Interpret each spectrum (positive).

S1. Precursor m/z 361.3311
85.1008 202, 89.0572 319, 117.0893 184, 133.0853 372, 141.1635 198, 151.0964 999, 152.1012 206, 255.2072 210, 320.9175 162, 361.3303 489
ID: Tentatively 2-[2-(2-pentadecoxyethoxy)ethoxy]ethanol, CCCCCCCCCCCCCCCOCCOCCOCCO or a related isomer (C21H44O4, [M+H]+). Elutes at 7.8 min.

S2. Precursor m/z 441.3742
149.1403 95, 159.1185 117 [C12H15+], 161.1284 74, 191.1793 74 [C14H23+], 201.1628 100 [C15H21+], 215.1817 139 [C16H23+], 217.1953 226 [C16H25+], 423.3595 336 [C30H47O+ (H2O lost)], 424.3792 73, 441.3717 999 [C30H49O2+ precursor]
ID: Tentative composition C30H49O2+. (p = 0.87). Elutes at 7.8 min.
Chance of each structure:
- soyasapogenol B, CC1(C)CC(O)C2(C)CCC3(C)C(=CCC4C5(C)CCC(O)C(C)(CO)C5CCC43C)C2C1 as [M+H-H2O]+, p=11%
- Urol (pharmaceutical), CC1(C)CC2=C3CCC4C5(C)CCC(O)C(C)(CO)C5CCC4(C)C3(C)CCC2(C)C(O)C1 as [M+H-H2O]+, p=8%
- Soyaspongenol C, CC1(C)C=CC2(C)CCC3(C)C(=CCC4C5(C)CCC(O)C(C)(CO)C5CCC43C)C2C1 as [M+H]+, p=5%
- other, p=76%

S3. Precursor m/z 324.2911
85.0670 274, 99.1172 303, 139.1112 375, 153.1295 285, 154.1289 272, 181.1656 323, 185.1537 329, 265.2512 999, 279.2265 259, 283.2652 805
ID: Tentative composition C20H38NO2+. Much of the strong signal is not assigned to this ion. Elutes at 7.8 min.

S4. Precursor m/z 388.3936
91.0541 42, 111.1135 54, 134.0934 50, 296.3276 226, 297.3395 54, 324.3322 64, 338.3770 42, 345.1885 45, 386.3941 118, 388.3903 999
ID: [M]+ of C27H50N: N-Benzyldimethylstearyl ammonium, CCCCCCCCCCCCCCCCCC[N+](C)(C)Cc1ccccc1, or an isomer much like it. Elutes at 7.8 min.

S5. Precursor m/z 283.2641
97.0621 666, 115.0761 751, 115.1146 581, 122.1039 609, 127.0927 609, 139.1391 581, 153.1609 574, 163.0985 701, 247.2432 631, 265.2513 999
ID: A weak lead: FA 18:1, C18H34O2, [M+H]+. Much of the strong signal is not assigned to this ion. Elutes at 7.8 min.

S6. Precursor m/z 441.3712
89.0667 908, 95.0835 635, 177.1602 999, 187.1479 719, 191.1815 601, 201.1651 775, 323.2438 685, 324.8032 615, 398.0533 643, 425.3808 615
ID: Tentative composition C30H49O2+. Much of the strong signal is not assigned to this ion. Elutes at 7.8 min.

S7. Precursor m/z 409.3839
107.0868 104 [C8H11+], 109.1036 126, 121.1033 98, 135.1181 137 [C10H15+], 161.1317 123 [C12H17+], 191.1796 374 [C14H23+], 203.1794 138 [C15H23+], 205.1951 151 [C15H25+], 219.2164 124, 409.3832 999 [C30H49+ precursor]
ID: Tentative composition C30H49+. (p = 0.68). Elutes at 7.9 min.

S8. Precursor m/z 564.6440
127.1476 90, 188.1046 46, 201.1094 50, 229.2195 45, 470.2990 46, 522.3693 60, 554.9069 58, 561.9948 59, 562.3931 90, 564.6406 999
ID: Tentative composition C39H82N+. A better scan would help confirm this. Elutes at 7.9 min.

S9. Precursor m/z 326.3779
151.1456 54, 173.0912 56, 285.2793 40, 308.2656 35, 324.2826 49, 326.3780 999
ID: Tentative composition C22H48N+. Elutes at 7.9 min.

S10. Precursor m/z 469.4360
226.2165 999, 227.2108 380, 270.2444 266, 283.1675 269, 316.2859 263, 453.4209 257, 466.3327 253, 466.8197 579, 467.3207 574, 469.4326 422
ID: Composition C28H57N2O3+; not identified further. A better scan would help confirm this. Elutes at 7.9 min.

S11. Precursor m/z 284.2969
99.1162 396 [C7H15+ (C11H23NO lost)], 100.1191 228, 113.1319 255 [C8H17+ (C10H21NO lost)], 127.1523 309, 141.1633 266 [C10H21+ (C8H17NO lost)], 155.1797 250 [C11H23+ (C7H15NO lost)], 169.1931 103 [C12H25+ (C6H13NO lost)], 228.1308 386, 237.2190 209, 284.2959 999 [C18H38NO+ precursor]
ID: Composition C18H38NO+; not identified further. A better scan would help confirm this. (p = 0.97). Elutes at 8.1 min.

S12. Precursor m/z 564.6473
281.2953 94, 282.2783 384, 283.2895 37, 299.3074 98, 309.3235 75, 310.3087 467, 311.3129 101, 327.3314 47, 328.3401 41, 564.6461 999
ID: Tentative composition C39H82N+. A better scan would help confirm this. Elutes at 8.6 min.

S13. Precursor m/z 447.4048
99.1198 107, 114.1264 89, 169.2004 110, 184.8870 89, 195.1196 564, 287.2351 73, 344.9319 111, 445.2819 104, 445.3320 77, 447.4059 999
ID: Composition C26H55O5+; not identified further. A better scan would help confirm this. Elutes at 8.6 min.

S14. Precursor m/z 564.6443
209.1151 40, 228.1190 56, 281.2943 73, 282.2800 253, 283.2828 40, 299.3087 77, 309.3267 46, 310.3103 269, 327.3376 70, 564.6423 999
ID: Tentative composition C39H82N+. A better scan would help confirm this. Elutes at 8.7 min.

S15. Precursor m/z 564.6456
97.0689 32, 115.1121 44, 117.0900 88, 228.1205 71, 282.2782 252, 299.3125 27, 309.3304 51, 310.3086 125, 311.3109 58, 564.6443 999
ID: Tentative composition C39H82N+. A better scan would help confirm this. Elutes at 8.7 min.

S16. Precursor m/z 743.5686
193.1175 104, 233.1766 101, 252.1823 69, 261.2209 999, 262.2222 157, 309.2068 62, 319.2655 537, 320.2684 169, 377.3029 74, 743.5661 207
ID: Ranked ion formulas (unconfirmed): C41H80N2O7P+, score 0.12. Elutes at 8.7 min.

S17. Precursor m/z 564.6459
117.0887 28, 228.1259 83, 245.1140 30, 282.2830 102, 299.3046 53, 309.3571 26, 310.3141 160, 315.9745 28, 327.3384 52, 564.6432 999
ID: Tentative composition C39H82N+. A better scan would help confirm this. Elutes at 8.8 min.

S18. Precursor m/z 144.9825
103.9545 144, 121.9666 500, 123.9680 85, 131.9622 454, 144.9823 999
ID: Reads as iron adduct ion (FeC3H7NO2+). A better scan would help confirm this. (p = 0.91). Elutes at 8.8 min.

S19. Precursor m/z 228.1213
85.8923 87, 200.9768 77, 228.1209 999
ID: Composition C9H19NNaO4+; not identified further. This ion alone may not settle the call. Elutes at 8.8 min.

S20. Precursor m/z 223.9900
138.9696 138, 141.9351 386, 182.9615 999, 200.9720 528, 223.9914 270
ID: Likely inorganic or metal-containing ion. (p = 0.80). Elutes at 8.8 min.

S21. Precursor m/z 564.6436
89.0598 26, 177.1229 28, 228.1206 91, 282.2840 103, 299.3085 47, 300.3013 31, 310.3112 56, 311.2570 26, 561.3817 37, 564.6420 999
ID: Composition C39H82N+; not identified further. A better scan would help confirm this. Elutes at 8.8 min.

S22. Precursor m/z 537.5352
228.1198 64, 281.2948 215 [C18H37N2+], 282.2794 999 [C18H36NO+], 283.2794 120, 299.3100 201, 300.3121 73, 318.7958 114, 471.8005 69, 535.4637 62, 537.5347 673 [C34H69N2O2+ precursor]
ID: Tentatively N-[2-(hexadecanoylamino)ethyl]hexadecanamide, CCCCCCCCCCCCCCCC(=O)NCCNC(=O)CCCCCCCCCCCCCCC or a related isomer (C34H68N2O2, [M+H]+). A better scan would help confirm this. (p = 0.63). Elutes at 8.8 min.
Chance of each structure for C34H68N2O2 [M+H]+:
- N-[2-(hexadecanoylamino)ethyl]hexadecanamide, CCCCCCCCCCCCCCCC(=O)NCCNC(=O)CCCCCCCCCCCCCCC, p=63%
- other, p=37%

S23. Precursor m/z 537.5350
254.2462 42 [C16H32NO+], 281.2951 149 [C18H37N2+], 282.2801 690 [C18H36NO+], 283.2834 136, 299.3063 195 [C18H39N2O+], 300.3071 55, 537.5336 999 [C34H69N2O2+ precursor]
ID: Tentatively N-[2-(hexadecanoylamino)ethyl]hexadecanamide, CCCCCCCCCCCCCCCC(=O)NCCNC(=O)CCCCCCCCCCCCCCC or a related isomer (C34H68N2O2, [M+H]+). Likely class: Fatty Acyls. (p = 0.63). Elutes at 8.8 min.
Chance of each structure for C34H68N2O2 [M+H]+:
- N-[2-(hexadecanoylamino)ethyl]hexadecanamide, CCCCCCCCCCCCCCCC(=O)NCCNC(=O)CCCCCCCCCCCCCCC, p=63%
- other, p=37%

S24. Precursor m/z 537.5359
281.2946 186 [C18H37N2+], 282.2794 839 [C18H36NO+], 283.2821 156, 299.3065 151 [C18H39N2O+], 537.5350 999 [C34H69N2O2+ precursor]
ID: Tentatively N-[2-(hexadecanoylamino)ethyl]hexadecanamide, CCCCCCCCCCCCCCCC(=O)NCCNC(=O)CCCCCCCCCCCCCCC or a related isomer (C34H68N2O2, [M+H]+). (p = 0.67). Elutes at 8.8 min.
Chance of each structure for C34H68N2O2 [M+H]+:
- N-[2-(hexadecanoylamino)ethyl]hexadecanamide, CCCCCCCCCCCCCCCC(=O)NCCNC(=O)CCCCCCCCCCCCCCC, p=67%
- other, p=33%

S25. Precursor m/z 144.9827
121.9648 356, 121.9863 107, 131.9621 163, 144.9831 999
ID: Reads as iron adduct ion (FeC3H7NO2+). A better scan would help confirm this. (p = 0.93). Elutes at 8.8 min.

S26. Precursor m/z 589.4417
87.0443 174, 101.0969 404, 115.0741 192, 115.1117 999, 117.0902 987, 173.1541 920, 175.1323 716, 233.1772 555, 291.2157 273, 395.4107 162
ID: Low-mass fragments fit 87.0443 C4H7O2+. Elutes at 8.9 min.

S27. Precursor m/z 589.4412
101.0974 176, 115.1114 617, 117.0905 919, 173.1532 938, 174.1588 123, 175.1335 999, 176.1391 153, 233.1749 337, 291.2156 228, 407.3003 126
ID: Ranked ion formulas (unconfirmed): C31H61N2O8+, score 0.22. Elutes at 8.9 min.

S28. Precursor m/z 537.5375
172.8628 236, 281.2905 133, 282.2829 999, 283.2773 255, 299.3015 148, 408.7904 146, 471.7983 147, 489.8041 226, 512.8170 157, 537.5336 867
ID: Tentative composition C34H69N2O2+. A better scan would help confirm this. Much of the strong signal is not assigned to this ion. Elutes at 9.0 min.

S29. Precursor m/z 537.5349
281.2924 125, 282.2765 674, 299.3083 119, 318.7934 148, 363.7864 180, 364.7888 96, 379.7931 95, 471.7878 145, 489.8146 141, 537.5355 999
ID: Tentative composition C34H69N2O2+. Elutes at 9.0 min.

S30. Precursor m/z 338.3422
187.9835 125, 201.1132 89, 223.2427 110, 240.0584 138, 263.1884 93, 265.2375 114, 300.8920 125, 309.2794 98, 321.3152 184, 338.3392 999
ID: Tentative composition C22H44NO+. A better scan would help confirm this. Elutes at 9.1 min.

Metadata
Species: Homo sapiens
Instrument: maXis
Preparation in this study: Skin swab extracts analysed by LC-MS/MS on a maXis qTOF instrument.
Material: skin swab extract
Title: skin swabs
Repository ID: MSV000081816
